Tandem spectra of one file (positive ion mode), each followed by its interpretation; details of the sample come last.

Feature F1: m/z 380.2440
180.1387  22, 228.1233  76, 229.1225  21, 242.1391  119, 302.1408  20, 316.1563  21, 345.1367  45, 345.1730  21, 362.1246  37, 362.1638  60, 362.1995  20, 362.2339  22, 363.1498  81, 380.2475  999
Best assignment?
Mass differences fit H2O to 362.2339. Observed at 262 s.

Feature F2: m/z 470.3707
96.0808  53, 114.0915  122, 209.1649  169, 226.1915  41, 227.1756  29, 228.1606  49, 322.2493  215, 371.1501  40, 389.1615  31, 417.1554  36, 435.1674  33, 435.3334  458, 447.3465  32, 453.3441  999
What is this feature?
Tentatively O=C1CCCCCNC(=O)CCCCCNC(=O)CCCCCNC(=O)CCCCCN1 (C24H44N4O4, [M+NH4]+). Observed at 264 s.
Peaks:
  m/z 96.0808 C6H10N+
  m/z 114.0915 C6H12NO+
  m/z 209.1649 C12H21N2O+
  m/z 226.1915 C12H24N3O+
  m/z 228.1606 C12H22NO3+
  m/z 322.2493 C18H32N3O2+
  m/z 435.3334 C24H43N4O3+ (H2O + NH3 lost)
  m/z 453.3441 C24H45N4O4+ (NH3 lost)
Structure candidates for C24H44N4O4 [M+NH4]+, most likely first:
  O=C1CCCCCNC(=O)CCCCCNC(=O)CCCCCNC(=O)CCCCCN1 61%
  none of these 39%

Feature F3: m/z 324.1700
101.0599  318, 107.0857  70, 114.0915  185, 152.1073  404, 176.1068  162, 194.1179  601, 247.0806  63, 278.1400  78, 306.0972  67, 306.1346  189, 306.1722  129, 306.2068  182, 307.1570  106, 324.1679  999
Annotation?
Small ions: 152.1073 C9H14NO+, 114.0915 C6H12NO+, 107.0857 C8H11+, 101.0599 C5H9O2+. Observed at 266 s.

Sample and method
Source given for the study: Coral reef
Study design: Exudates released by coral reef primary producers (two corals and three algal types) from Mo'orea were profiled by untargeted LC-MS/MS in incubation experiments. The design compares producer incubations with control seawater aquaria, in day and night incubations.
Sample metadata: setting: coral reef, Mo'orea (mesocosm incubation); material: seawater exudate (dissolved organic matter)
Dataset: IIN - Coral Reef Metabolites Moorea
